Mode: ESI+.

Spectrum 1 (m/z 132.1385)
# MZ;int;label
58.0660;0.05;C3H8N+ loss of C4H10O
72.0815;0.19;C4H10N+ loss of C3H8O
86.0970;0.78;C5H12N+ loss of C2H6O
90.0919;0.34;C4H12NO+ loss of C3H6
100.1125;0.04;C6H14N+ loss of CH4O
114.1279;0.06;C7H16N+ loss of H2O
115.1356;0.06;
132.1384;1.00;C7H18NO+ precursor
-> Ion C7H18NO+, likely [M+H]+ of C7H17NO; structure open. It comes off at 191 s.
Chance of each structure for C7H17NO [M+H]+: N-methyl-N-propylpropan-1-amine oxide, CCC[N+](C)([O-])CCC (in silico): 13% | not listed: 87%

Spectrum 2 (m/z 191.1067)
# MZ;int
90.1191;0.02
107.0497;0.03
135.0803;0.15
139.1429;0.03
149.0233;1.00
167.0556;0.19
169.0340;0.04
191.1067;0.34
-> Composition C12H15O2+; not identified further. Another ion of the same compound would help confirm this. Some main peaks are unassigned, so the spectrum may be mixed. The spectrum may be mixed. It comes off at 188 s.

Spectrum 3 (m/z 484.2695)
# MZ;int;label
135.0804;0.44;C9H11O+
209.1171;1.00;C12H17O3+
251.2535;0.14;
253.2889;0.11;
321.7780;0.12;
386.3710;0.10;
-> Best ion formula, uncertain: C28H38NO6+. Another ion of the same compound would help confirm this. It comes off at 192 s.

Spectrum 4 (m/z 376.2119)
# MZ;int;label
55.9659;0.05;
77.9325;0.06;
135.0804;0.78;C9H11O+
149.8884;0.07;
157.9513;0.07;
161.0958;0.09;C11H13O+
191.1065;1.00;C12H15O2+ (*C(C)(C)c1ccc(OCC2CO2)cc1)
202.2443;0.07;
209.1170;0.60;C12H17O3+ (*C(C)(C)c1ccc(OCC(O)CO)cc1)
326.7508;0.07;
359.1659;0.07;
-> [M+NH4]+ of C21H26O5, probably Bisphenol A (2,3-dihydroxypropyl) glycidyl ether, CC(C)(c1ccc(OCC(O)CO)cc1)c1ccc(OCC2CO2)cc1. It comes off at 193 s.
Chance of each structure for C21H26O5 [M+NH4]+: Bisphenol A (2,3-dihydroxypropyl) glycidyl ether, CC(C)(c1ccc(OCC(O)CO)cc1)c1ccc(OCC2CO2)cc1: 87% | not listed: 13%

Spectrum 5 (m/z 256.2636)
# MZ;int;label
88.0766;0.10;C4H10NO+ loss of C12H24
203.9433;0.05;
256.2634;1.00;C16H34NO+ precursor
-> Composition C16H34NO+; not identified further. A better scan would help confirm this. It comes off at 190 s.
Chance of each structure for C16H33NO [M+H]+: 4-Dodecylmorpholine, CCCCCCCCCCCCN1CCOCC1: 36% | not listed: 64%

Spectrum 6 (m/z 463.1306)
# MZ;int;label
91.0579;0.79;C4H11S+
164.8413;0.11;
167.0547;0.18;C6H12FO2S+
217.0730;0.11;
223.0638;0.62;
225.0429;0.56;
285.0094;0.21;
299.0610;1.00;
344.9785;0.13;
359.0278;0.39;
-> Best ion formula, uncertain: C23H22F3N2O3S+. It comes off at 193 s.

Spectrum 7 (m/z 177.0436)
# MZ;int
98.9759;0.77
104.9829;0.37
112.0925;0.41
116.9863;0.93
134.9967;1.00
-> Probably not a sample metabolite as such: calcium adduct ion, CaC5H13O4+. A better scan would help confirm this. It comes off at 191 s.

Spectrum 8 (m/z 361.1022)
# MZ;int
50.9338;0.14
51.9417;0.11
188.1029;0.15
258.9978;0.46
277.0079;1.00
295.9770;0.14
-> No confident formula. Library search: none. It comes off at 191 s.

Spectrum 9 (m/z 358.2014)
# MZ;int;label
60.0562;0.05;
62.0706;0.05;
111.8397;0.06;
135.0805;0.16;C9H11O+
161.0965;0.10;C11H13O+ loss of C10H15NO3
191.1067;1.00;C12H15O2+ loss of C9H13NO2
246.0618;0.06;
249.8871;0.06;
299.0607;0.09;
300.0625;0.18;
326.0188;0.07;
-> [M+NH4]+ of C21H24O4; best candidate, uncertain: Bisphenol A diglycidyl ether, CC(C)(c1ccc(OCC2CO2)cc1)c1ccc(OCC2CO2)cc1. Class: Benzene and substituted derivatives. It comes off at 190 s.
Chance of each structure for C21H24O4 [M+NH4]+: Bisphenol A diglycidyl ether, CC(C)(c1ccc(OCC2CO2)cc1)c1ccc(OCC2CO2)cc1: 69% | not listed: 31%

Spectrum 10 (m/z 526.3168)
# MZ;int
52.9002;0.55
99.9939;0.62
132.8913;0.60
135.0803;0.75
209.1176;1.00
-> Best ion formula, uncertain: C31H44NO6+. A better scan would help confirm this. Some main peaks are unassigned, so the spectrum may be mixed. It comes off at 192 s.

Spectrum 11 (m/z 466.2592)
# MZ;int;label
50.9879;0.21;
55.9507;0.24;
62.9314;0.20;
135.0808;0.32;C9H11O+
191.1062;1.00;C12H15O2+
209.1183;0.29;C12H17O3+
257.1082;0.27;
257.2267;0.26;C19H29+
-> Best ion formula, uncertain: C28H36NO5+. It comes off at 189 s.
Chance of each structure for C28H32O5 [M+NH4]+: Cc1ccc(OCC(O)COc2ccc(C(C)(C)c3ccc(OCC4CO4)cc3)cc2)cc1: 13% | not listed: 87%

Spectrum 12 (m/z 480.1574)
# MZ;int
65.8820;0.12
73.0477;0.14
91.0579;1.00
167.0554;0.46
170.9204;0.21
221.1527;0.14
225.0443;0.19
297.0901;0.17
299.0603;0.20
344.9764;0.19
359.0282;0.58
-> Reads as siloxane background ion. It comes off at 190 s.

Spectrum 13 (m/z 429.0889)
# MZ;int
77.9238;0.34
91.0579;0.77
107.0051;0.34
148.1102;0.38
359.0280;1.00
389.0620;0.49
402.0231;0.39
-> Reads as siloxane background ion. A better scan would help confirm this. It comes off at 188 s.

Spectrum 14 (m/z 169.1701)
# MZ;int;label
66.9525;0.05;
72.0817;0.12;C4H10N+ loss of C6H11N
86.0972;0.21;C5H12N+ loss of C5H9N
100.1132;0.09;C6H14N+ loss of C4H7N
169.1697;1.00;C10H21N2+ precursor
-> Ion C10H21N2+, likely [M+H]+ of C10H20N2; structure open. It comes off at 191 s.

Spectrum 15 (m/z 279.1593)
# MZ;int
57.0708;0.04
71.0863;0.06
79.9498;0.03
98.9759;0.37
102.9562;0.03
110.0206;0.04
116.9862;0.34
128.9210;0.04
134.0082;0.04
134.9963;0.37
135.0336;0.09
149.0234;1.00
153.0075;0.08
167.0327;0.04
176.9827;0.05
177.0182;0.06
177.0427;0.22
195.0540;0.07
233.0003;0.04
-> Best ion formula, uncertain: C16H23O4+. This spectrum alone may not be enough to confirm it. Some main peaks are unassigned, so the spectrum may be mixed. The spectrum may be mixed. It comes off at 189 s.

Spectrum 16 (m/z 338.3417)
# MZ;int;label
57.0708;0.43;C4H9+
69.0705;0.37;C5H9+
71.0861;0.16;C5H11+
81.0705;0.26;C6H9+
83.0862;0.54;C6H11+
86.0853;0.15;
95.0861;0.23;C7H11+
97.1015;0.24;C7H13+
109.1016;0.21;C8H13+
111.1172;0.43;C8H15+
121.1019;0.25;C9H13+
135.1167;0.22;C10H15+
156.8639;0.17;
281.9410;0.17;
299.0616;1.00;
338.3414;0.67;C22H44NO+ precursor
-> Composition C22H44NO+; not identified further. It comes off at 193 s.

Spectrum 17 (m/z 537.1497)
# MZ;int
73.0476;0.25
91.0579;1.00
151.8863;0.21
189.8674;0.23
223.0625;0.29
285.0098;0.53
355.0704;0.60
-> Reads as siloxane background ion. It comes off at 189 s.

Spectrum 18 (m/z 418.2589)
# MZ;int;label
55.0840;0.16;
68.9555;0.21;
89.0368;0.16;
99.0737;0.16;
117.0551;0.16;C5H9O3+
135.0807;0.53;C9H11O+
191.1065;1.00;C12H15O2+
209.1170;0.78;C12H17O3+
304.9187;0.18;
368.2691;0.20;
-> Best ion formula, uncertain: C24H36NO5+. It comes off at 188 s.
Chance of each structure for C24H32O5 [M+NH4]+: CC(C)OCC(O)COc1ccc(C(C)(C)c2ccc(OCC3CO3)cc2)cc1 (in silico): 14% | not listed: 86%

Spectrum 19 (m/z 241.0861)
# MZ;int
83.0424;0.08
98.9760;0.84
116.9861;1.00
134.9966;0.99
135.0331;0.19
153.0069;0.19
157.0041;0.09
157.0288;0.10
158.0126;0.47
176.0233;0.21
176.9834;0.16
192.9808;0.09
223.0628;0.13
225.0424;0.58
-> Probably not a sample metabolite as such: calcium adduct ion, CaC9H17N2O3+. The spectrum may be mixed. It comes off at 191 s.

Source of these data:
Organism: Homo sapiens
Instrument: Thermo Scientific Q Exactive Orbitrap
Study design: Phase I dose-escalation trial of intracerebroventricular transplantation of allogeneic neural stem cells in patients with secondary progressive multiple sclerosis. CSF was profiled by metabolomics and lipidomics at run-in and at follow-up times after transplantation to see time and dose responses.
Sample: time: run-in start (before transplantation); material: cerebrospinal fluid; method: lipidomics positive mode; clinical group: secondary progressive multiple sclerosis; treatment: intracerebroventricular transplantation of allogeneic neural stem cells
Project: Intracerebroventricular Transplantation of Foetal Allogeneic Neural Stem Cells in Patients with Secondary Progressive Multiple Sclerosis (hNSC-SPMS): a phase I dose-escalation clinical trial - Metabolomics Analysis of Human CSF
